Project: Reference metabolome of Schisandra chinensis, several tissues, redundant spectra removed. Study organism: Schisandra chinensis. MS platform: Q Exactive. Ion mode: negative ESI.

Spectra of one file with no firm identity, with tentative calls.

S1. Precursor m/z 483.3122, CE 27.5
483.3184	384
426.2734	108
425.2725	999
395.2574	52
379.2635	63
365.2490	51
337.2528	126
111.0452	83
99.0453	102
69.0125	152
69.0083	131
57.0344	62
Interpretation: Fragments: 365.2490 C25H33O2-, 111.0452 C6H7O2-, 99.0453 C5H7O2-, 57.0344 C3H5O-. Best ion formula, uncertain: C30H43O5-.

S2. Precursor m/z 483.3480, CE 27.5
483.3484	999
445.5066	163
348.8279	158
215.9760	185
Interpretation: Best ion formula, uncertain: C31H47O4-.

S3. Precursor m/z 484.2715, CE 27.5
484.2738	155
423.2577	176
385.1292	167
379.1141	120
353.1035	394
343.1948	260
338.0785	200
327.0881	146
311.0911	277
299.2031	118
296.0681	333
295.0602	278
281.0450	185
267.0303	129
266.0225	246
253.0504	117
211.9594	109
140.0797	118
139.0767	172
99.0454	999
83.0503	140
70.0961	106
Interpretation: By mass alone: 139.0767 C8H11O2-, 99.0454 C5H7O2-, 83.0503 C5H7O-. Formula: undetermined. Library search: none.

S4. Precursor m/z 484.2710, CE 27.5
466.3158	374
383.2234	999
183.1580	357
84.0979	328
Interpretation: The ion is C28H38NO6-. Some main peaks are unassigned, so the spectrum may be mixed.

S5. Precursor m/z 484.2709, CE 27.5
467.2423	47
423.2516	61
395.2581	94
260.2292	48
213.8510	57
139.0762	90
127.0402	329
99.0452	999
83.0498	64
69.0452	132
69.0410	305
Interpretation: Main product ions: 127.0402 C6H7O3-, 99.0452 C5H7O2-. Best ion formula, uncertain: C28H38NO6-. (p = 0.73)

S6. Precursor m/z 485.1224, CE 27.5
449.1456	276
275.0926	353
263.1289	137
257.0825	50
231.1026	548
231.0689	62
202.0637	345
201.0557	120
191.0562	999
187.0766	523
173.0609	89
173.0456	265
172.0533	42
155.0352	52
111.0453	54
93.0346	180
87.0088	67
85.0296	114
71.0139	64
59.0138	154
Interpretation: Mass differences fit HCl to 449.1456. C22H26ClO10-; most likely C22H26O10 as [M+Cl]-. No structure assigned. (p = 0.87)

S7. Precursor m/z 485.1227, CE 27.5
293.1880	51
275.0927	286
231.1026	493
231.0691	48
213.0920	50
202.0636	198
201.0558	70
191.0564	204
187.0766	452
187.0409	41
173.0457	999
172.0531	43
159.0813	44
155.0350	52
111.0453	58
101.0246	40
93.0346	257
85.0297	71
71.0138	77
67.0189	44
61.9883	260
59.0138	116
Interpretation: Assigned ions: 275.0927 C15H15O5-, 231.1026 C14H15O3-, 187.0766 C12H11O2-, 173.0457 C7H9O5-. Best ion formula, uncertain: C22H26ClO10-. (p = 0.88)

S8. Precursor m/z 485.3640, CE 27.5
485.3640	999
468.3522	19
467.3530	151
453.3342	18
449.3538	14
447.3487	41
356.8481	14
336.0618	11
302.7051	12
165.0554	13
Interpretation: Mass differences fit H2O to 467.3530. C31H49O4-; most likely C31H50O4 as [M-H]-. No structure assigned. (p = 0.76)

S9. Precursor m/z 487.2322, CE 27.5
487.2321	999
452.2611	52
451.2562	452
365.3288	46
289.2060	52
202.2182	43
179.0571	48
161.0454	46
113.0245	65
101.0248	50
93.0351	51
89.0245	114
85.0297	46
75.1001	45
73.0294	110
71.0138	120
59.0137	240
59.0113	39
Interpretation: Mass differences fit HCl to 451.2562. By mass alone: 89.0245 C3H5O3-, 71.0138 C3H3O2-, 59.0137 C2H3O2-. Commonly read as 89.0245 (lactate), though other structures fit. Formula: undetermined. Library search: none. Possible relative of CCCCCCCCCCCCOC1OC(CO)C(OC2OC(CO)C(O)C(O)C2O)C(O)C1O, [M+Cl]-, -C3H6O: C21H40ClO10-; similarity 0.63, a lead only.

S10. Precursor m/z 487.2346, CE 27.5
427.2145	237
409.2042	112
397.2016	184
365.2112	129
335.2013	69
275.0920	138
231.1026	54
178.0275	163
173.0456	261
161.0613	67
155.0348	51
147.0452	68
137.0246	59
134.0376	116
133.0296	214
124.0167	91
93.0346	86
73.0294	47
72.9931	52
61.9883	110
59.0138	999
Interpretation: Mass differences fit C2H4O2 to 427.2145. By mass alone: 173.0456 C7H9O5-, 93.0346 C6H5O-, 59.0138 C2H3O2-. Formula candidates: C28H31N4O4- (score 0.11, explains 93%). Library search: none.

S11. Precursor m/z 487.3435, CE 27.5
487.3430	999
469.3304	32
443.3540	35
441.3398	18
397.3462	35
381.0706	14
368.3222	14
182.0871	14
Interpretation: Mass differences fit CO2 to 443.3540, CH2O2 to 441.3398. Best ion formula, uncertain: C30H47O5-. This spectrum alone may not be enough to confirm it.

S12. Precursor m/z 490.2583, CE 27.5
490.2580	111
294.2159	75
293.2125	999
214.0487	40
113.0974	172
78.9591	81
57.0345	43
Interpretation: A weak lead: LPE 18:3;O, C23H42NO8P, [M-H]-. (p = 0.75)

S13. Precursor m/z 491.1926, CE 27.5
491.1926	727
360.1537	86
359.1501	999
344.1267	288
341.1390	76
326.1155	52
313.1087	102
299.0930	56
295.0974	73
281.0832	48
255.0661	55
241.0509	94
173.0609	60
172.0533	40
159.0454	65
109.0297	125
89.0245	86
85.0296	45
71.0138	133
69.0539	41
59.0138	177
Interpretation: Mass differences fit C5H8O4 to 359.1501. [M-H]- of C25H32O10; a weak lead is Schizandriside, COc1cc(C2c3cc(O)c(OC)cc3CC(CO)C2COC2OCC(O)C(O)C2O)ccc1O or something close to it. Class: Lignan glycosides. (p = 0.52).
Possible structures for C25H32O10 [M-H]- (probability): 20% Schizandriside, COc1cc(C2c3cc(O)c(OC)cc3CC(CO)C2COC2OCC(O)C(O)C2O)ccc1O; 6% Isolariciresinol 9'-O-arabinofuranoside, COc1cc(C2c3cc(O)c(OC)cc3CC(CO)C2COC2OC(CO)C(O)C2O)ccc1O; 74% something else

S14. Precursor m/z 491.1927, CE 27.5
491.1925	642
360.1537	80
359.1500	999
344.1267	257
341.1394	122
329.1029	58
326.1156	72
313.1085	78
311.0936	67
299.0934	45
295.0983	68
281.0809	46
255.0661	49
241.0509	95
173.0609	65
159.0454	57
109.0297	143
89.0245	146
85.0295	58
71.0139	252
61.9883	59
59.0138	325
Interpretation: Mass differences fit C5H8O4 to 359.1500. Fragments: 359.1500 C20H23O6-, 59.0138 C2H3O2-. [M-H]- of C25H32O10; a weak lead is Schizandriside, COc1cc(C2c3cc(O)c(OC)cc3CC(CO)C2COC2OCC(O)C(O)C2O)ccc1O or something close to it. (p = 0.52).
Possible structures for C25H32O10 [M-H]- (probability): 20% Schizandriside, COc1cc(C2c3cc(O)c(OC)cc3CC(CO)C2COC2OCC(O)C(O)C2O)ccc1O; 6% Isolariciresinol 9'-O-arabinofuranoside, COc1cc(C2c3cc(O)c(OC)cc3CC(CO)C2COC2OC(CO)C(O)C2O)ccc1O; 74% something else

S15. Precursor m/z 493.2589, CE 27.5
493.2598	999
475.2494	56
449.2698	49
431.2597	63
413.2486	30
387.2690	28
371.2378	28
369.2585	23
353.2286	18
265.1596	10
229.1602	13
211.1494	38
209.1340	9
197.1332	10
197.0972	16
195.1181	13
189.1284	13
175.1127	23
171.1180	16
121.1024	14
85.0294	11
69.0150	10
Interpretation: Mass differences fit H2O to 475.2494, CO2 to 449.2698. Best ion formula, uncertain: C30H37O6-. (p = 0.83)

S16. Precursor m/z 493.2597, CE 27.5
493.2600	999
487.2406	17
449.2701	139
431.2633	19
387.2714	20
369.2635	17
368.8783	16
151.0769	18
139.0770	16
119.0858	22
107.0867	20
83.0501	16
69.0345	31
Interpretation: Mass differences fit CO2 to 449.2701. Fragments: 449.2701 C29H37O4-, 69.0345 C4H5O-. Best ion formula, uncertain: C30H37O6-. (p = 0.86)

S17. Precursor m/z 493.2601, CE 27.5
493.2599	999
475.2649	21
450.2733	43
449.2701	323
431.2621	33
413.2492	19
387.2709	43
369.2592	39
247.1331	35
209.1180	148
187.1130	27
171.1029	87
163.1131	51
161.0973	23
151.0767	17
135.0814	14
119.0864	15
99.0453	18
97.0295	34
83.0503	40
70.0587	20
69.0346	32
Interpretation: Mass differences fit CO2 to 449.2701. Fragments: 449.2701 C29H37O4-, 387.2709 C28H35O-, 209.1180 C12H17O3-, 171.1029 C9H15O3-, 163.1131 C11H15O-, 83.0503 C5H7O-. Best ion formula, uncertain: C30H37O6-. (p = 0.81)

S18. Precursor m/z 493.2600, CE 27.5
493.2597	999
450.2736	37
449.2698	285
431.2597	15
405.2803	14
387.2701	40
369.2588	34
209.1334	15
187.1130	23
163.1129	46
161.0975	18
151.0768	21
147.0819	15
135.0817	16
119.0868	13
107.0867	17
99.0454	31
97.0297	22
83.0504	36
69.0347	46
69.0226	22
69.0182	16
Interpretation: Mass differences fit CO2 to 449.2698. Best ion formula, uncertain: C30H37O6-. (p = 0.84)

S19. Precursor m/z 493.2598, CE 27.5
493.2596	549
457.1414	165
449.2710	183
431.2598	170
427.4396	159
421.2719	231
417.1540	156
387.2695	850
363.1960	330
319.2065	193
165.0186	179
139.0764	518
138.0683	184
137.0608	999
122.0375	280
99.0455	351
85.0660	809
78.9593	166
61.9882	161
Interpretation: Mass differences fit CO2 to 449.2710. Best ion formula, uncertain: C30H37O6-. (p = 0.83)

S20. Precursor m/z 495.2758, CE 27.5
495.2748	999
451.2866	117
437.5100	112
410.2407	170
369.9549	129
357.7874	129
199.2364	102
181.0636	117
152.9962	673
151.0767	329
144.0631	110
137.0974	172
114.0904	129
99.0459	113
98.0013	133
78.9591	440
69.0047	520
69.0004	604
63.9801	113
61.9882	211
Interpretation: Mass differences fit CO2 to 451.2866. By mass alone: 151.0767 C9H11O2-, 137.0974 C9H13O-. Formula: undetermined. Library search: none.

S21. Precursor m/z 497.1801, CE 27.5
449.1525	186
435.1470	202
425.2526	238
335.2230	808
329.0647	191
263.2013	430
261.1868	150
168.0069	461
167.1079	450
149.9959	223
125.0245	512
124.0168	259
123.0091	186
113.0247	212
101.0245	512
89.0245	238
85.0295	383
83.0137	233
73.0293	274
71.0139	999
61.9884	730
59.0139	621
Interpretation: By mass alone: 101.0245 C4H5O3-, 71.0139 C3H3O2-, 59.0139 C2H3O2-. Formula: undetermined. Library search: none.

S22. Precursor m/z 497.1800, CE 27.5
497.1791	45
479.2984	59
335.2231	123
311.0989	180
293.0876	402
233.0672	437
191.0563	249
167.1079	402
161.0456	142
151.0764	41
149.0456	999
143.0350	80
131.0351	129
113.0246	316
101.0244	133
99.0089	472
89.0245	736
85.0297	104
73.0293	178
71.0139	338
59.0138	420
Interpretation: Fragment formulas: 149.0456 C5H9O5-, 99.0089 C4H3O3-, 89.0245 C3H5O3-. C21H34ClO11-; most likely C21H34O11 as [M+Cl]-. No structure assigned. (p = 0.76)
